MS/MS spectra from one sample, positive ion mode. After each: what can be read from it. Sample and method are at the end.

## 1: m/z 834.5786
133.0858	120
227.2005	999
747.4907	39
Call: [M+NH4]+ of C40H80O16; a weak lead is CCCCCCCCCCCC(=O)OCCOCCOCCOCCOCCOCCOCCOCCOCCOCCOCCOCCOCCOCCO or something close to it. (p = 0.51). Observed at 14.9 min.
Candidates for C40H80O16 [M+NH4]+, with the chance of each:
  CCCCCCCCCCCC(=O)OCCOCCOCCOCCOCCOCCOCCOCCOCCOCCOCCOCCOCCOCCO: 0.51
  something else: 0.49
Assigned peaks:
  m/z 133.0858 C6H13O3+
  m/z 227.2005 C14H27O2+

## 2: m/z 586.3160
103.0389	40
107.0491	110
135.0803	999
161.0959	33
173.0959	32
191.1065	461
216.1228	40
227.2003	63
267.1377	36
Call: [M+NH4]+ of C36H40O6; best candidate, uncertain: CC(C)(c1ccc(O)cc1)c1ccc(OCC(O)COc2ccc(C(C)(C)c3ccc(OCC4CO4)cc3)cc2)cc1. (p = 0.56). Observed at 14.9 min.
Candidates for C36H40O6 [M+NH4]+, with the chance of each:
  CC(C)(c1ccc(O)cc1)c1ccc(OCC(O)COc2ccc(C(C)(C)c3ccc(OCC4CO4)cc3)cc2)cc1: 0.56
  CC1(C)c2ccc(cc2)OCC(O)COc2ccc(cc2)C(C)(C)c2ccc(cc2)OCC(O)COc2ccc1cc2: 0.12
  something else: 0.32
Assigned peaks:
  m/z 103.0389 C4H7O3+
  m/z 107.0491 C7H7O+
  m/z 135.0803 C9H11O+
  m/z 191.1065 C12H15O2+
  m/z 227.2003 C14H27O2+

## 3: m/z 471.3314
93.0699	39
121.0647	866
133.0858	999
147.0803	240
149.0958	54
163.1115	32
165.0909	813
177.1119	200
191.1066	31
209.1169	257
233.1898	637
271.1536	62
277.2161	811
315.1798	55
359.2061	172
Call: [M+H]+ of C26H46O7; best candidate, uncertain: CC(C)(C)CC(C)(C)c1ccc(OCCOCCOCCOCCOCCOCCO)cc1. (p = 0.67). Observed at 15.0 min.
Candidates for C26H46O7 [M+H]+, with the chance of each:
  CC(C)(C)CC(C)(C)c1ccc(OCCOCCOCCOCCOCCOCCO)cc1: 0.67
  something else: 0.33
Assigned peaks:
  m/z 121.0647 C8H9O+
  m/z 147.0803 C10H11O+
  m/z 149.0958 C10H13O+
  m/z 165.0909 C10H13O2+
  m/z 209.1169 C12H17O3+
  m/z 233.1898 C16H25O+
  m/z 271.1536 C14H23O5+
  m/z 277.2161 C18H29O2+
  m/z 315.1798 C16H27O6+
  m/z 359.2061 C18H31O7+

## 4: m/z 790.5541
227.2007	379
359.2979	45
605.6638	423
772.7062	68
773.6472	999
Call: The ion is C38H80NO15+. A better scan would help confirm this. Some main peaks are unassigned, so the spectrum may be mixed. Observed at 15.0 min.

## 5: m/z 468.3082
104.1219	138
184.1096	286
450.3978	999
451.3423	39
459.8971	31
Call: Best ion formula, uncertain: C22H47NO7P+. Some main peaks are unassigned, so the spectrum may be mixed. Observed at 15.0 min.

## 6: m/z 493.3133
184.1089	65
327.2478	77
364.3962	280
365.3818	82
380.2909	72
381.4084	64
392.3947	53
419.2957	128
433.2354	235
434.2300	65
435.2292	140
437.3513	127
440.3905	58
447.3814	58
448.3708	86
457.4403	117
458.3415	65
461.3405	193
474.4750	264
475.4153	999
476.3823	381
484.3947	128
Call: Best ion formula, uncertain: C26H46NaO7+. Another ion of the same compound would help confirm this. Observed at 15.0 min.

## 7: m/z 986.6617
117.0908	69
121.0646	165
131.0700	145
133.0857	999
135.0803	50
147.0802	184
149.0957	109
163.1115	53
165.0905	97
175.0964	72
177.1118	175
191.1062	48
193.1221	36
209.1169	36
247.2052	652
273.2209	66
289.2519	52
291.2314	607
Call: [M+NH4]+ of C49H92O18; best candidate, uncertain: CCCCCCCCCc1ccc(OCCOCCOCCOCCOCCOCCOCCOCCOCCOCCOCCOCCOCCOCCOCCOCCOCCO)cc1. (p = 0.60). Observed at 15.1 min.
Candidates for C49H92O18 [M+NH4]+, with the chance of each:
  CCCCCCCCCc1ccc(OCCOCCOCCOCCOCCOCCOCCOCCOCCOCCOCCOCCOCCOCCOCCOCCOCCO)cc1: 0.60
  something else: 0.40
Assigned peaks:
  m/z 117.0908 C6H13O2+
  m/z 121.0646 C8H9O+
  m/z 131.0700 C6H11O3+
  m/z 133.0857 C6H13O3+
  m/z 135.0803 C9H11O+
  m/z 147.0802 C10H11O+
  m/z 149.0957 C10H13O+
  m/z 163.1115 C11H15O+
  m/z 165.0905 C10H13O2+
  m/z 175.0964 C8H15O4+
  m/z 177.1118 C8H17O4+
  m/z 191.1062 C12H15O2+
  m/z 247.2052 C17H27O+
  m/z 273.2209 C19H29O+
  m/z 289.2519 C20H33O+
  m/z 291.2314 C19H31O2+

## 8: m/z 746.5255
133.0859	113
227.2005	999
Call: [M+NH4]+ of C36H72O14; a weak lead is CCCCCCCCCCCC(=O)OCCOCCOCCOCCOCCOCCOCCOCCOCCOCCOCCOCCO or something close to it. (p = 0.51). Observed at 15.2 min.
Candidates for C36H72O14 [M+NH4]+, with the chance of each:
  CCCCCCCCCCCC(=O)OCCOCCOCCOCCOCCOCCOCCOCCOCCOCCOCCOCCO: 0.51
  something else: 0.49
Assigned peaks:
  m/z 133.0859 C6H13O3+
  m/z 227.2005 C14H27O2+

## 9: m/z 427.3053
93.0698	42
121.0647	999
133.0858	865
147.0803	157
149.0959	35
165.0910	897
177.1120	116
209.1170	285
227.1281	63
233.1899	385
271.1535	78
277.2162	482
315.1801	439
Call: [M+H]+ of C24H42O6; best candidate, uncertain: CC(C)(C)CC(C)(C)c1ccc(OCCOCCOCCOCCOCCO)cc1. (p = 0.69). Observed at 15.2 min.
Candidates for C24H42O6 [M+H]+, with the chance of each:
  CC(C)(C)CC(C)(C)c1ccc(OCCOCCOCCOCCOCCO)cc1: 0.69
  CCCCCC(C)(C)c1ccc(OCCOCCOCCOCCOCCO)cc1: 0.04
  something else: 0.27
Assigned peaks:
  m/z 93.0698 C7H9+
  m/z 121.0647 C8H9O+
  m/z 147.0803 C10H11O+
  m/z 165.0910 C10H13O2+
  m/z 209.1170 C12H17O3+
  m/z 227.1281 C12H19O4+
  m/z 233.1899 C16H25O+
  m/z 271.1535 C14H23O5+
  m/z 277.2162 C18H29O2+
  m/z 315.1801 C16H27O6+

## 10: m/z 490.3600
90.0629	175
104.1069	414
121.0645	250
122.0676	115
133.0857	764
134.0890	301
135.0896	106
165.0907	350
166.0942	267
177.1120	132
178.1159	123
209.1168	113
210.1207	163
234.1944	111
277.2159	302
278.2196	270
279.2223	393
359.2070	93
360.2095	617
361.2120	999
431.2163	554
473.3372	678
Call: Tentative formulas, best first: C26H49N3NaO4+ (score 0.83, explains 69%); C28H48N3O4+ (score 0.17, explains 66%). The first would be C26H49N3O4 as [M+Na]+. Under C26H49N3NaO4+: peaks explained: 473.3372 C26H46N2NaO4+, 361.2120 C18H30N2NaO4+, 278.2196 C14H29N3NaO+, 277.2159 C18H29O2+, 234.1944 C12H25N3Na+, 210.1207 C8H17N3NaO2+, 209.1168 C12H17O3+, 166.0942 C6H13N3NaO+, 165.0907 C10H13O2+, 121.0645 C8H9O+, 104.1069 C5H14NO+. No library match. Observed at 15.2 min.

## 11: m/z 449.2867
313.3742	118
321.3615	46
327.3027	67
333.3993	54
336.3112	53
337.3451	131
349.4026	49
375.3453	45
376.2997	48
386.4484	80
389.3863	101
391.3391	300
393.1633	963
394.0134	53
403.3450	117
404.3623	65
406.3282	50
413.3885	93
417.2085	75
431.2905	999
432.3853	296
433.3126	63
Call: The ion is C24H42NaO6+. Another ion of the same compound would help confirm this. Observed at 15.3 min.

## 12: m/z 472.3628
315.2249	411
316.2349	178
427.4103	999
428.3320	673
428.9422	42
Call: Best ion formula, uncertain: C26H50NO6+. A better scan would help confirm this. Some main peaks are unassigned, so the spectrum may be mixed. Observed at 15.3 min.

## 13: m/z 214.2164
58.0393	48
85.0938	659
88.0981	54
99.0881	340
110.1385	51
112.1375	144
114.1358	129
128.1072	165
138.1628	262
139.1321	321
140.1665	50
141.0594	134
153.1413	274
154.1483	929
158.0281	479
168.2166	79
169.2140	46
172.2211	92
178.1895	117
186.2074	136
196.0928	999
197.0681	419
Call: Best ion formula, uncertain: C13H28NO+. A better scan would help confirm this. Some main peaks are unassigned, so the spectrum may be mixed. Observed at 15.3 min.

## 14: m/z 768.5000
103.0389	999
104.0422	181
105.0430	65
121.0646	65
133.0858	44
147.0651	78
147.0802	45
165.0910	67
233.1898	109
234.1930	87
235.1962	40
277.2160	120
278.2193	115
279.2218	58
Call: Best ion formula, uncertain: C38H72NO14+. The selected precursor is its M+2 isotope peak. (p = 0.65). Observed at 15.3 min.

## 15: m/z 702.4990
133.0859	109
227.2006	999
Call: Likely CCCCCCCCCCCC(=O)OCCOCCOCCOCCOCCOCCOCCOCCOCCOCCOCCO or a close isomer (C34H68O13, [M+NH4]+). (p = 0.75). Observed at 15.4 min.
Candidates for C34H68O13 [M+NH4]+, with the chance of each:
  CCCCCCCCCCCC(=O)OCCOCCOCCOCCOCCOCCOCCOCCOCCOCCOCCO: 0.75
  something else: 0.25
Assigned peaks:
  m/z 133.0859 C6H13O3+
  m/z 227.2006 C14H27O2+

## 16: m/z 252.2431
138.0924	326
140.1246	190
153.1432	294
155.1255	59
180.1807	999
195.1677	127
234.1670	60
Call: The ion is C15H30N3+. A better scan would help confirm this. Some main peaks are unassigned, so the spectrum may be mixed. Observed at 15.4 min.

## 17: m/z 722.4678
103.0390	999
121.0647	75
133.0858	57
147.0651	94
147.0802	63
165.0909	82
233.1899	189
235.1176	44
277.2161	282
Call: [M+NH4]+ of C36H64O13; best candidate, uncertain: CC(C)(C)CC(C)(C)c1ccc(OCCOCCOCCOCCOCCOCCOCCOCCOCCOCCOCC(=O)O)cc1. (p = 0.54). Observed at 15.5 min.
Candidates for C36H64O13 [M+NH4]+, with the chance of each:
  CC(C)(C)CC(C)(C)c1ccc(OCCOCCOCCOCCOCCOCCOCCOCCOCCOCCOCC(=O)O)cc1: 0.54
  CCCCCCCCc1ccc(OCCOCCOCCOCCOCCOCCOCCOCCOCCOCCOCC(=O)O)cc1: 0.14
  something else: 0.32
Assigned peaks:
  m/z 103.0390 C4H7O3+
  m/z 121.0647 C8H9O+
  m/z 133.0858 C6H13O3+
  m/z 147.0651 C6H11O4+
  m/z 147.0802 C10H11O+
  m/z 165.0909 C10H13O2+
  m/z 233.1899 C16H25O+
  m/z 235.1176 C10H19O6+
  m/z 277.2161 C18H29O2+

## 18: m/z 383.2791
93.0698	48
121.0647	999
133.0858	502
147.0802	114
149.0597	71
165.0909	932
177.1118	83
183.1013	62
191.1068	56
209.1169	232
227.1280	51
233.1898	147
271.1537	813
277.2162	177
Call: [M+H]+ of C22H38O5, probably Triton X-45(n=4), CC(C)(C)CC(C)(C)c1ccc(OCCOCCOCCOCCO)cc1. (p = 0.75). Observed at 15.5 min.
Candidates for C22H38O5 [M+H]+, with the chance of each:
  Triton X-45(n=4), CC(C)(C)CC(C)(C)c1ccc(OCCOCCOCCOCCO)cc1: 0.75
  something else: 0.25
Assigned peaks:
  m/z 93.0698 C7H9+
  m/z 121.0647 C8H9O+
  m/z 147.0802 C10H11O+
  m/z 149.0597 C9H9O2+
  m/z 165.0909 C10H13O2+
  m/z 183.1013 C10H15O3+
  m/z 191.1068 C12H15O2+
  m/z 209.1169 C12H17O3+
  m/z 227.1280 C12H19O4+
  m/z 233.1898 C16H25O+ from *CCOc1ccc(C(C)(C)CC(C)(C)C)cc1
  m/z 271.1537 C14H23O5+ from *c1ccc(OCCOCCOCCOCCO)cc1
  m/z 277.2162 C18H29O2+ from *CCOCCOc1ccc(C(C)(C)CC(C)(C)C)cc1

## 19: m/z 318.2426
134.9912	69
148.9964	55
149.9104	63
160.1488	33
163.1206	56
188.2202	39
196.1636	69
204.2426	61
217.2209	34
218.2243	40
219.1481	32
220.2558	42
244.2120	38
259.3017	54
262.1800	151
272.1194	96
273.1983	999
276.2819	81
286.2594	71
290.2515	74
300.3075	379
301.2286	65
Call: Best ion formula, uncertain: C20H32NO2+. Some main peaks are unassigned, so the spectrum may be mixed. Observed at 15.5 min.

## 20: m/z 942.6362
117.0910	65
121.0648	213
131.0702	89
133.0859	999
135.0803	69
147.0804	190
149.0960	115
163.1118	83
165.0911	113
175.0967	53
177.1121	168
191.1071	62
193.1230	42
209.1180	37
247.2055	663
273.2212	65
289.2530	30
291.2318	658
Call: [M+NH4]+ of C47H88O17; a weak lead is CCCCCCCCCc1ccc(OCCOCCOCCOCCOCCOCCOCCOCCOCCOCCOCCOCCOCCOCCOCCOCCO)cc1 or something close to it. (p = 0.51). Observed at 15.6 min.
Candidates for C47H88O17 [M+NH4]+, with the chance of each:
  CCCCCCCCCc1ccc(OCCOCCOCCOCCOCCOCCOCCOCCOCCOCCOCCOCCOCCOCCOCCOCCO)cc1: 0.19
  CCCCCC(C)(CC)c1ccc(OCCOCCOCCOCCOCCOCCOCCOCCOCCOCCOCCOCCOCCOCCOCCOCCO)cc1: 0.05
  CCCCCCC(C)(C)c1ccc(OCCOCCOCCOCCOCCOCCOCCOCCOCCOCCOCCOCCOCCOCCOCCOCCO)cc1: 0.04
  CCCC(C)(CC(C)C)c1ccc(OCCOCCOCCOCCOCCOCCOCCOCCOCCOCCOCCOCCOCCOCCOCCOCCO)cc1: 0.03
  something else: 0.69
Assigned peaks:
  m/z 117.0910 C6H13O2+
  m/z 121.0648 C8H9O+
  m/z 131.0702 C6H11O3+
  m/z 133.0859 C6H13O3+
  m/z 135.0803 C9H11O+
  m/z 147.0804 C10H11O+
  m/z 149.0960 C10H13O+
  m/z 163.1118 C11H15O+
  m/z 165.0911 C10H13O2+
  m/z 175.0967 C8H15O4+
  m/z 177.1121 C8H17O4+
  m/z 191.1071 C12H15O2+
  m/z 193.1230 C12H17O2+
  m/z 247.2055 C17H27O+
  m/z 273.2212 C19H29O+
  m/z 291.2318 C19H31O2+

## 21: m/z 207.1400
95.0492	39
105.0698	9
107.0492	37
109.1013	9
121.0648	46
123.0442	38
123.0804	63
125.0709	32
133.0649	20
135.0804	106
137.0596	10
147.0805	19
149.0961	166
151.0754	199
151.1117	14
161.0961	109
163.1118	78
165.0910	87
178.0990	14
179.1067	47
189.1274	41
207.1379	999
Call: Likely formula C13H18O2 ([M+H]+, ion C13H19O2+). (p = 0.76). Observed at 15.6 min.
Assigned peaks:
  m/z 95.0492 C6H7O+
  m/z 105.0698 C8H9+
  m/z 107.0492 C7H7O+
  m/z 109.1013 C8H13+ (C5H6O2 lost)
  m/z 121.0648 C8H9O+ (C5H10O lost)
  m/z 123.0442 C7H7O2+ (C6H12 lost)
  m/z 123.0804 C8H11O+ (C5H8O lost)
  m/z 133.0649 C9H9O+ (C4H10O lost)
  m/z 135.0804 C9H11O+ (C4H8O lost)
  m/z 137.0596 C8H9O2+ (C5H10 lost)
  m/z 147.0805 C10H11O+ (C3H8O lost)
  m/z 149.0961 C10H13O+ (C3H6O lost)
  m/z 151.0754 C9H11O2+ (C4H8 lost)
  m/z 151.1117 C10H15O+ (C3H4O lost)
  m/z 161.0961 C11H13O+ (C2H6O lost)
  m/z 163.1118 C11H15O+ (C2H4O lost)
  m/z 165.0910 C10H13O2+ (C3H6 lost)
  m/z 179.1067 C11H15O2+ (C2H4 lost)
  m/z 189.1274 C13H17O+ (H2O lost)
  m/z 207.1379 C13H19O2+ (precursor)

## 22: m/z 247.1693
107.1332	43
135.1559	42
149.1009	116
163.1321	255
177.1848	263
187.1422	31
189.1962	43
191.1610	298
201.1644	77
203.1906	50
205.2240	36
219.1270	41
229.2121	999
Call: The ion is C16H23O2+. A better scan would help confirm this. Some main peaks are unassigned, so the spectrum may be mixed. Observed at 15.6 min.

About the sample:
Sample origin: Homo sapiens
Acquired on: LTQ Orbitrap Velos
Treatment: icMERS-CoV infection
Method: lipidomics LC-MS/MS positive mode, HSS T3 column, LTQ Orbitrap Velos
Material: primary human airway epithelial cells
Time: 0 h
Title: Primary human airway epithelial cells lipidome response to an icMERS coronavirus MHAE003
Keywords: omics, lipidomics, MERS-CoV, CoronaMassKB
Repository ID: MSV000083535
